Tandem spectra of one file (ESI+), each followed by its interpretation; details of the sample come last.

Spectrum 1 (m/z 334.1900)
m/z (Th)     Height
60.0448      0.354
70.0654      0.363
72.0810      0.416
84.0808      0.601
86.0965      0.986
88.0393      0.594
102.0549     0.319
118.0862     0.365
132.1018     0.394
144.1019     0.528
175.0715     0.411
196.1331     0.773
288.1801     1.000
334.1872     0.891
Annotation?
Small ions: 144.1019 C7H14NO2+, 118.0862 C5H12NO2+, 102.0549 C4H8NO2+, 88.0393 C3H6NO2+, 86.0965 C5H12N+, 84.0808 C5H10N+, 72.0810 C4H10N+, 70.0654 C4H8N+, 60.0448 C2H6NO+. Often a marker: 86.0965 (leucine or isoleucine immonium), 84.0808 (lysine or pipecolate immonium), 70.0654 (proline immonium); isomers are possible. No confident formula. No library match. RT 0.6 min.

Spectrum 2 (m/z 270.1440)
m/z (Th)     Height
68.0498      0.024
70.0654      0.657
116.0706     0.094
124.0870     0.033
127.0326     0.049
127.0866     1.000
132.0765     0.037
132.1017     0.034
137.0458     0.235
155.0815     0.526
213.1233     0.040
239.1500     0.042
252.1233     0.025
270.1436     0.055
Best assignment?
Likely Gly-Pro-Pro, NCC(=O)N1CCCC1C(=O)N1CCCC1C(=O)O or a close isomer (C12H19N3O4, [M+H]+). Likely class: Polypeptides. Confidence 0.79. RT 0.5 min.
Annotated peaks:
m/z 270.1436 precursor
m/z 155.0815 C7H11N2O2+
m/z 127.0866 C6H11N2O+
m/z 116.0706 C5H10NO2+
m/z 70.0654 C4H8N+
Structure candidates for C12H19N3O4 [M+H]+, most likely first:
Gly-Pro-Pro, NCC(=O)N1CCCC1C(=O)N1CCCC1C(=O)O (0.79)
not listed (0.21)

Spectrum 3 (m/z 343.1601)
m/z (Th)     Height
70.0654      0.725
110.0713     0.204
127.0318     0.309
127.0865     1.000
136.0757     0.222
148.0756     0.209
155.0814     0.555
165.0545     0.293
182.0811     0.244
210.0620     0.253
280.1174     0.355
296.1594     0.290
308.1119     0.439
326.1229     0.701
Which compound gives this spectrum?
Small ions: 155.0814 C7H11N2O2+, 136.0757 C8H10NO+, 127.0865 C6H11N2O+, 70.0654 C4H8N+. Often a marker: 136.0757 (tyrosine immonium), 70.0654 (proline immonium); isomers are possible. Formula candidates: C14H23N4O6+ (score 0.30, explains 87%). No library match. RT 0.4 min.

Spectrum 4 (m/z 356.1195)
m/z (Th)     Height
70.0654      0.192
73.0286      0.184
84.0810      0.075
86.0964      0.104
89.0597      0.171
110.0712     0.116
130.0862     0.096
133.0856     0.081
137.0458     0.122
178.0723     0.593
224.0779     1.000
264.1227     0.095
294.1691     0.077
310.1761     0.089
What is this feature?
C13H18N5O7+; most likely C13H17N5O7 as [M+H]+. No structure assigned. Confidence 0.71. RT 0.7 min.
Annotated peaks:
m/z 224.0779 C8H10N5O3+
m/z 178.0723 C7H8N5O+
m/z 137.0458 C5H5N4O+
m/z 133.0856 C6H13O3+
m/z 130.0862 C6H12NO2+
m/z 110.0712 C5H8N3+
m/z 89.0597 C4H9O2+
m/z 86.0964 C5H12N+
m/z 84.0810 C5H10N+
m/z 73.0286 C3H5O2+
m/z 70.0654 C4H8N+
Structure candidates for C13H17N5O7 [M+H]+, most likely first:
CC(Nc1nc(O)c2ncn(C3OC(CO)C(O)C3O)c2n1)C(=O)O (0.39)
Asperopterin A, Cn1c(=O)c(COC2OC(CO)C(O)C2O)nc2c(O)nc(=N)[nH]c21 (0.06)
CC1(O)Nc2nc3c(ncn3C3OC(CO)C(O)C3O)c(=O)n2C1O (0.04)
not listed (0.51)

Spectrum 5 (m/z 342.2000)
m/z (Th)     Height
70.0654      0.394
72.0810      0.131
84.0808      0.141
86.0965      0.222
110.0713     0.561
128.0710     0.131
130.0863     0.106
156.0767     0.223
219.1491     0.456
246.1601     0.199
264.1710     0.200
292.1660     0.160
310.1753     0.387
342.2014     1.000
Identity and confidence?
Ion formula probably C16H28N3O5+. Confidence 0.72. RT 0.9 min.
Annotated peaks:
m/z 342.2014 precursor
m/z 310.1753 C15H24N3O4+ loss of CH4O
m/z 292.1660 C15H22N3O3+ loss of CH6O2
m/z 264.1710 C14H22N3O2+ loss of C2H6O3
m/z 246.1601 C14H20N3O+ loss of C2H8O4
m/z 219.1491 C13H19N2O+
m/z 156.0767 C6H10N3O2+
m/z 130.0863 C6H12NO2+
m/z 128.0710 C6H10NO2+
m/z 110.0713 C5H8N3+
m/z 86.0965 C5H12N+
m/z 84.0808 C5H10N+
m/z 72.0810 C4H10N+
m/z 70.0654 C4H8N+

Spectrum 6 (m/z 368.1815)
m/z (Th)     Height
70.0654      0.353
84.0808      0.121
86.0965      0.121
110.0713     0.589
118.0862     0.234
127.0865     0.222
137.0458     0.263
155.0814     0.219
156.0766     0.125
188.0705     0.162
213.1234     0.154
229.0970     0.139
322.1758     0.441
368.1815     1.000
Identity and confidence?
Losses from the precursor: CH2O2 to 322.1758. Formula candidates: C17H26N3O6+ (score 0.80, explains 82%). The first would be C17H25N3O6 as [M+H]+. Assuming C17H26N3O6+: peaks explained: 322.1758 C16H24N3O4+, 213.1234 C10H17N2O3+, 188.0705 C11H10NO2+, 156.0766 C6H10N3O2+, 155.0814 C7H11N2O2+, 127.0865 C6H11N2O+, 118.0862 C5H12NO2+, 110.0713 C5H8N3+, 86.0965 C5H12N+, 84.0808 C5H10N+, 70.0654 C4H8N+. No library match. RT 0.7 min.

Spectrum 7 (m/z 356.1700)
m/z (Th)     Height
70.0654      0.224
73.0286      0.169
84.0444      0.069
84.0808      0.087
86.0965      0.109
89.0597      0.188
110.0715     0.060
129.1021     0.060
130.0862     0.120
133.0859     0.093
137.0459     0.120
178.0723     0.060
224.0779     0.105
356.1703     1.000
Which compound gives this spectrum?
Small ions: 133.0859 C6H13O3+, 130.0862 C6H12NO2+, 89.0597 C4H9O2+, 86.0965 C5H12N+, 84.0808 C5H10N+, 84.0444 C4H6NO+, 73.0286 C3H5O2+, 70.0654 C4H8N+. Often a marker: 133.0859 (polyethylene glycol unit), 89.0597 (polyethylene glycol unit), 86.0965 (leucine or isoleucine immonium); isomers are possible. No confident formula. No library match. RT 0.8 min.

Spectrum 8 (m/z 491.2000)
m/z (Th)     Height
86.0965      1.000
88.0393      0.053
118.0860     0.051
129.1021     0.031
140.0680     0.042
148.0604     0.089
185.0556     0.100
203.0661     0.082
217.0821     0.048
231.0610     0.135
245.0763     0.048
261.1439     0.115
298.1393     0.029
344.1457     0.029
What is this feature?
Ion formula probably C19H31N4O11+. Confidence 0.85. RT 0.7 min.
Annotated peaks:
m/z 261.1439 C11H21N2O5+
m/z 245.0763 C9H13N2O6+
m/z 231.0610 C8H11N2O6+
m/z 217.0821 C8H13N2O5+
m/z 203.0661 C7H11N2O5+
m/z 185.0556 C7H9N2O4+
m/z 148.0604 C5H10NO4+
m/z 118.0860 C5H12NO2+
m/z 88.0393 C3H6NO2+
m/z 86.0965 C5H12N+

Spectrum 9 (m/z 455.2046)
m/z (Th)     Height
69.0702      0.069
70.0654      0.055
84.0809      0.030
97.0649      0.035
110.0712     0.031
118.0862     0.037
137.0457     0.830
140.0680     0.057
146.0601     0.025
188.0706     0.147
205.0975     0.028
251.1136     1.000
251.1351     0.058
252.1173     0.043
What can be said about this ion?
Small ions: 137.0457 C5H5N4O+, 70.0654 C4H8N+, 69.0702 C5H9+. No confident formula. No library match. RT 0.8 min.

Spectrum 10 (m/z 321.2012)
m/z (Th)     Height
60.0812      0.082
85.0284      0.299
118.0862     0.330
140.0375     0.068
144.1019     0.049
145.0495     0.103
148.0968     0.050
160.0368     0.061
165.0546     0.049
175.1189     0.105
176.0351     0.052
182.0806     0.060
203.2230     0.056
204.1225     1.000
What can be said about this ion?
Small ions: 148.0968 C6H14NO3+, 118.0862 C5H12NO2+, 85.0284 C4H5O2+, 60.0812 C3H10N+. Often a marker: 85.0284 (the acylcarnitine marker); isomers are possible. Formula candidates: C14H29N2O6+ (score 0.16, explains 77%). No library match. RT 0.3 min.

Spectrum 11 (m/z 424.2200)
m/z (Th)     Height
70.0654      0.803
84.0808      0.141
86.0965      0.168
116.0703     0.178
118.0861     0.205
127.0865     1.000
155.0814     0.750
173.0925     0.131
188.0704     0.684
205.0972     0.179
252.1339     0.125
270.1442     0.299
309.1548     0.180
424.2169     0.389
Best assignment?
Likely NCC(=O)N1CCCC1C(=O)N1CCCC1C(=O)NCC(=O)N1CCCC1C(=O)O or a close isomer (C19H29N5O6, [M+H]+). Likely class: Polypeptides. Confidence 0.71. RT 0.7 min.
Annotated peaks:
m/z 424.2169 precursor
m/z 309.1548 C14H21N4O4+
m/z 270.1442 C12H20N3O4+
m/z 252.1339 C12H18N3O3+
m/z 205.0972 C11H13N2O2+
m/z 188.0704 C11H10NO2+
m/z 173.0925 C7H13N2O3+
m/z 155.0814 C7H11N2O2+
m/z 127.0865 C6H11N2O+
m/z 118.0861 C5H12NO2+
m/z 116.0703 C5H10NO2+
m/z 86.0965 C5H12N+
m/z 84.0808 C5H10N+
m/z 70.0654 C4H8N+
Structure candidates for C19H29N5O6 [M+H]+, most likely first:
NCC(=O)N1CCCC1C(=O)N1CCCC1C(=O)NCC(=O)N1CCCC1C(=O)O (0.71)
NCC(=O)N1CCCC1C(=O)N1CCCC1C(=O)N1CCCC1C(=O)NCC(=O)O (0.04)
not listed (0.25)

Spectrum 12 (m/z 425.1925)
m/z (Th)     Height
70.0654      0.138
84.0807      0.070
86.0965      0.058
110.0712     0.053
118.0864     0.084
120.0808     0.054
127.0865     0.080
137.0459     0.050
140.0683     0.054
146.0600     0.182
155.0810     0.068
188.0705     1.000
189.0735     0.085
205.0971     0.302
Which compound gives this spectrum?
Small ions: 120.0808 C8H10N+, 118.0864 C5H12NO2+, 110.0712 C5H8N3+, 86.0965 C5H12N+, 84.0807 C5H10N+, 70.0654 C4H8N+. Formula candidates: C21H25N6O4+ (score 0.24, explains 96%). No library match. RT 0.8 min.

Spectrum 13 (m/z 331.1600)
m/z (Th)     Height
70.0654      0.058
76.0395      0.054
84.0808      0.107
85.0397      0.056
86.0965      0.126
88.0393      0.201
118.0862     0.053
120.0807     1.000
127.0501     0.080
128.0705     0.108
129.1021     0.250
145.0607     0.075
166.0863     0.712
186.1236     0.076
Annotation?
The ion at 166.0863 would be the monomer if this is a proton-bound dimer. Small ions: 145.0607 C5H9N2O3+, 127.0501 C5H7N2O2+, 120.0807 C8H10N+, 118.0862 C5H12NO2+, 88.0393 C3H6NO2+, 86.0965 C5H12N+, 85.0397 C3H5N2O+, 84.0808 C5H10N+, 76.0395 C2H6NO2+, 70.0654 C4H8N+. Often a marker: 120.0807 (phenylalanine immonium); isomers are possible. Formula candidates: C13H23N4O6+ (score 0.13, explains 100%). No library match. RT 0.4 min.

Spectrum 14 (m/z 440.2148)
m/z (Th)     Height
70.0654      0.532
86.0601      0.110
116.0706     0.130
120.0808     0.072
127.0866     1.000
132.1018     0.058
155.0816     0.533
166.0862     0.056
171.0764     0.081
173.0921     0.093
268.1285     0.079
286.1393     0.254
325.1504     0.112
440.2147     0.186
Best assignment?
Tentatively NCC(=O)N1CCCC1C(=O)N1CC(O)CC1C(=O)NCC(=O)N1CCCC1C(=O)O or a related isomer (C19H29N5O7, [M+H]+). Confidence 0.70. RT 0.4 min.
Annotated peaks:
m/z 440.2147 precursor
m/z 325.1504 C14H21N4O5+
m/z 286.1393 C12H20N3O5+
m/z 268.1285 C12H18N3O4+
m/z 173.0921 C7H13N2O3+
m/z 171.0764 C7H11N2O3+
m/z 166.0862 C9H12NO2+
m/z 155.0816 C7H11N2O2+
m/z 132.1018 C6H14NO2+
m/z 127.0866 C6H11N2O+
m/z 120.0808 C8H10N+
m/z 116.0706 C5H10NO2+
m/z 86.0601 C4H8NO+
m/z 70.0654 C4H8N+
Structure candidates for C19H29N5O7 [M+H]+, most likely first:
NCC(=O)N1CCCC1C(=O)N1CC(O)CC1C(=O)NCC(=O)N1CCCC1C(=O)O (0.70)
not listed (0.30)

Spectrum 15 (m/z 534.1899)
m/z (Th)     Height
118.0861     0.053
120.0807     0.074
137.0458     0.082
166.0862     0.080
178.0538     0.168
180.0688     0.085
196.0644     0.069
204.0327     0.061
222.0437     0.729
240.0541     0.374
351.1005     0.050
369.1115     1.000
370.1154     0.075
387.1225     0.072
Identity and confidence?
Small ions: 137.0458 C5H5N4O+, 120.0807 C8H10N+, 118.0861 C5H12NO2+. Formula candidates: C25H32N3O8S+ (score 0.10, explains 92%). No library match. RT 0.5 min.

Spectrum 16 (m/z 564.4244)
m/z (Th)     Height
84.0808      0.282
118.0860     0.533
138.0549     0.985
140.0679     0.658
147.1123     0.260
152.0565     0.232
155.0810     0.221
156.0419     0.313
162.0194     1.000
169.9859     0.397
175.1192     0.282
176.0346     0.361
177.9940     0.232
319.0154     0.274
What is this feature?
Small ions: 147.1123 C6H15N2O2+, 138.0549 C7H8NO2+, 118.0860 C5H12NO2+, 84.0808 C5H10N+. Often a marker: 84.0808 (lysine or pipecolate immonium); isomers are possible. No confident formula. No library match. RT 0.3 min.

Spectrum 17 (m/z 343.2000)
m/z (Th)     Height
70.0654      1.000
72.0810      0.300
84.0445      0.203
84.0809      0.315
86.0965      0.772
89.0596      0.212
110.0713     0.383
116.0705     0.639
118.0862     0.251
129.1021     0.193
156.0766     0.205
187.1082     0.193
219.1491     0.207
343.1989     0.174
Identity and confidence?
Small ions: 118.0862 C5H12NO2+, 116.0705 C5H10NO2+, 110.0713 C5H8N3+, 89.0596 C4H9O2+, 86.0965 C5H12N+, 84.0809 C5H10N+, 84.0445 C4H6NO+, 72.0810 C4H10N+, 70.0654 C4H8N+. Often a marker: 110.0713 (histidine immonium), 89.0596 (polyethylene glycol unit), 86.0965 (leucine or isoleucine immonium); isomers are possible. No confident formula. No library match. RT 0.7 min.

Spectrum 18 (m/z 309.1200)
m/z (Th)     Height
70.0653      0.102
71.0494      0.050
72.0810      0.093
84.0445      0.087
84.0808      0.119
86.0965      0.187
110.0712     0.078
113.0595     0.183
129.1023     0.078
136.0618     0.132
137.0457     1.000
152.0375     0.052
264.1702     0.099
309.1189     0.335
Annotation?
Small ions: 137.0457 C5H5N4O+, 136.0618 C5H6N5+, 129.1023 C6H13N2O+, 110.0712 C5H8N3+, 86.0965 C5H12N+, 84.0808 C5H10N+, 84.0445 C4H6NO+, 72.0810 C4H10N+, 71.0494 C4H7O+, 70.0653 C4H8N+. Often a marker: 86.0965 (leucine or isoleucine immonium); isomers are possible. No confident formula. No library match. RT 0.7 min.

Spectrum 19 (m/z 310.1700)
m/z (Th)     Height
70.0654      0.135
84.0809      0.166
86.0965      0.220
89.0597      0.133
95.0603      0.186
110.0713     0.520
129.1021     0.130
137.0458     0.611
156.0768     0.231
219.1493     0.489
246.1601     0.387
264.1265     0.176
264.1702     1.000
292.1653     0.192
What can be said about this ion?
Small ions: 110.0713 C5H8N3+, 95.0603 C5H7N2+, 89.0597 C4H9O2+, 86.0965 C5H12N+, 84.0809 C5H10N+, 70.0654 C4H8N+. Often a marker: 110.0713 (histidine immonium), 86.0965 (leucine or isoleucine immonium), 84.0809 (lysine or pipecolate immonium); isomers are possible. No confident formula. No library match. RT 0.8 min.

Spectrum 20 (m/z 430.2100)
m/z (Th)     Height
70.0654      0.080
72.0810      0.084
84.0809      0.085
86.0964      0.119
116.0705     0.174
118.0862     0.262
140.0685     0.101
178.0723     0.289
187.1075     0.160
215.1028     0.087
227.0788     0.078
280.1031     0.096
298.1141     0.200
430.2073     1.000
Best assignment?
Small ions: 118.0862 C5H12NO2+, 116.0705 C5H10NO2+, 86.0964 C5H12N+, 84.0809 C5H10N+, 72.0810 C4H10N+, 70.0654 C4H8N+. Often a marker: 86.0964 (leucine or isoleucine immonium), 84.0809 (lysine or pipecolate immonium), 70.0654 (proline immonium); isomers are possible. No confident formula. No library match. RT 0.9 min.

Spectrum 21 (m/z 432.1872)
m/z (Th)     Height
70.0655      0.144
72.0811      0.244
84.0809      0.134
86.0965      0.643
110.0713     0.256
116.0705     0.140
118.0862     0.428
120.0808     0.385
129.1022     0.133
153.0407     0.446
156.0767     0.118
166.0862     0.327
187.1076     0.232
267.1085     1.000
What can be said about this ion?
Ion formula probably C20H26N5O6+. Confidence 0.87. RT 0.5 min.
Annotated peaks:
m/z 267.1085 C11H15N4O4+
m/z 187.1076 C8H15N2O3+
m/z 166.0862 C9H12NO2+
m/z 156.0767 C6H10N3O2+
m/z 153.0407 C5H5N4O2+
m/z 129.1022 C6H13N2O+
m/z 120.0808 C8H10N+
m/z 118.0862 C5H12NO2+
m/z 116.0705 C5H10NO2+
m/z 110.0713 C5H8N3+
m/z 86.0965 C5H12N+
m/z 84.0809 C5H10N+
m/z 72.0811 C4H10N+
m/z 70.0655 C4H8N+

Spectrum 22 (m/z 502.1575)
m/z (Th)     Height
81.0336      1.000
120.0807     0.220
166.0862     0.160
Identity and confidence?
Small ions: 120.0807 C8H10N+, 81.0336 C5H5O+. Often a marker: 120.0807 (phenylalanine immonium); isomers are possible. Formula candidates: C20H29N3O10P+ (score 0.17, explains 94%); C25H25N3NaO7+ (score 0.16, explains 100%). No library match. RT 0.5 min.

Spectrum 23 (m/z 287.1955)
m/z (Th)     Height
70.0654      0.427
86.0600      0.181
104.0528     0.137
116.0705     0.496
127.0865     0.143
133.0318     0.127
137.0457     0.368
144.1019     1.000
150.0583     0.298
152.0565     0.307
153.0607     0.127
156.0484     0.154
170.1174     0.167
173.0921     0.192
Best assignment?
Ion formula probably C14H27N2O4+. A better scan would help confirm this. Confidence 0.75. RT 0.4 min.
Annotated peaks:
m/z 173.0921 C7H13N2O3+
m/z 170.1174 C9H16NO2+
m/z 144.1019 C7H14NO2+
m/z 127.0865 C6H11N2O+
m/z 116.0705 C5H10NO2+
m/z 86.0600 C4H8NO+
m/z 70.0654 C4H8N+

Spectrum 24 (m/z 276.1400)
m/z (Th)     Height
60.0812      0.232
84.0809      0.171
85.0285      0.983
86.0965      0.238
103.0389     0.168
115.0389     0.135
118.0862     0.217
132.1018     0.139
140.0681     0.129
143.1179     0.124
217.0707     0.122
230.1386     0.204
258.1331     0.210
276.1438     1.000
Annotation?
Small ions: 118.0862 C5H12NO2+, 86.0965 C5H12N+, 84.0809 C5H10N+, 60.0812 C3H10N+. Often a marker: 86.0965 (leucine or isoleucine immonium), 84.0809 (lysine or pipecolate immonium); isomers are possible. No confident formula. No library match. RT 0.4 min.

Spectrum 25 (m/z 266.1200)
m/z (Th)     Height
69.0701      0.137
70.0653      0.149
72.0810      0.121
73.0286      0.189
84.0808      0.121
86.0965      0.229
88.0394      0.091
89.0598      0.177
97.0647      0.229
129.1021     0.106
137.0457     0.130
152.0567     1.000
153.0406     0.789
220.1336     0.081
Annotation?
Small ions: 97.0647 C6H9O+, 89.0598 C4H9O2+, 88.0394 C3H6NO2+, 86.0965 C5H12N+, 84.0808 C5H10N+, 73.0286 C3H5O2+, 72.0810 C4H10N+, 70.0653 C4H8N+, 69.0701 C5H9+. Often a marker: 89.0598 (polyethylene glycol unit), 86.0965 (leucine or isoleucine immonium); isomers are possible. No confident formula. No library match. RT 0.8 min.

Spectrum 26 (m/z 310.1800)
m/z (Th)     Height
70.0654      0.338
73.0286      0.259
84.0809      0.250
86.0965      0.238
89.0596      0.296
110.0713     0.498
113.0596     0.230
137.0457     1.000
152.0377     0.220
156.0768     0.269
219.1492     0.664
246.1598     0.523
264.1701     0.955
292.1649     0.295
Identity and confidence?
Small ions: 110.0713 C5H8N3+, 89.0596 C4H9O2+, 86.0965 C5H12N+, 84.0809 C5H10N+, 73.0286 C3H5O2+, 70.0654 C4H8N+. Often a marker: 110.0713 (histidine immonium), 89.0596 (polyethylene glycol unit), 86.0965 (leucine or isoleucine immonium); isomers are possible. No confident formula. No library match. RT 0.9 min.

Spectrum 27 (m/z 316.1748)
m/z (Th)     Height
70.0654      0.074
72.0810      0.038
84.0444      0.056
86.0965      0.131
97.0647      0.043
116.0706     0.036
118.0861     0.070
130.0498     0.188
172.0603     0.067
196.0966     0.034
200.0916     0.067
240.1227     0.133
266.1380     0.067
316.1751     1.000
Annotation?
Ion formula probably C15H26NO6+. Confidence 0.89. RT 1.1 min.
Annotated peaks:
m/z 316.1751 precursor
m/z 266.1380 C14H20NO4+ loss of CH6O2
m/z 240.1227 C12H18NO4+ loss of C3H8O2
m/z 200.0916 C9H14NO4+
m/z 196.0966 C10H14NO3+
m/z 172.0603 C7H10NO4+
m/z 130.0498 C5H8NO3+
m/z 118.0861 C5H12NO2+
m/z 116.0706 C5H10NO2+
m/z 97.0647 C6H9O+
m/z 86.0965 C5H12N+
m/z 84.0444 C4H6NO+
m/z 72.0810 C4H10N+
m/z 70.0654 C4H8N+

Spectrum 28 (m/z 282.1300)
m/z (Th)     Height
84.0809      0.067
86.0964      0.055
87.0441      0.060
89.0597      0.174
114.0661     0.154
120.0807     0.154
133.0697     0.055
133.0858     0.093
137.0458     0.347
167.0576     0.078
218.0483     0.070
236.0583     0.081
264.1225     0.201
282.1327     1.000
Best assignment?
Ion formula C12H21NNaO5+; adduct and structure open. This ion alone may not settle the call. RT 0.7 min.

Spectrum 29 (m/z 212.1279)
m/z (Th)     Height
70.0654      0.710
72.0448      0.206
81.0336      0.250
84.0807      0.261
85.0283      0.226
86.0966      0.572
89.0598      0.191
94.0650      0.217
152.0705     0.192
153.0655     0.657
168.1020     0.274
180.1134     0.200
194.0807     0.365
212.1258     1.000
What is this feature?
Small ions: 94.0650 C6H8N+, 89.0598 C4H9O2+, 86.0966 C5H12N+, 85.0283 C4H5O2+, 84.0807 C5H10N+, 81.0336 C5H5O+, 72.0448 C3H6NO+, 70.0654 C4H8N+. Often a marker: 89.0598 (polyethylene glycol unit), 86.0966 (leucine or isoleucine immonium), 84.0807 (lysine or pipecolate immonium); isomers are possible. No confident formula. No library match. RT 0.9 min.

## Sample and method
Source given for the study: environmental samples
Mass spectrometer: Q Exactive
Preparation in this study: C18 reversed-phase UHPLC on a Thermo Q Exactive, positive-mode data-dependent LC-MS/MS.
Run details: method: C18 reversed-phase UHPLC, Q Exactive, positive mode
Study: EMP 500 Metabolomics
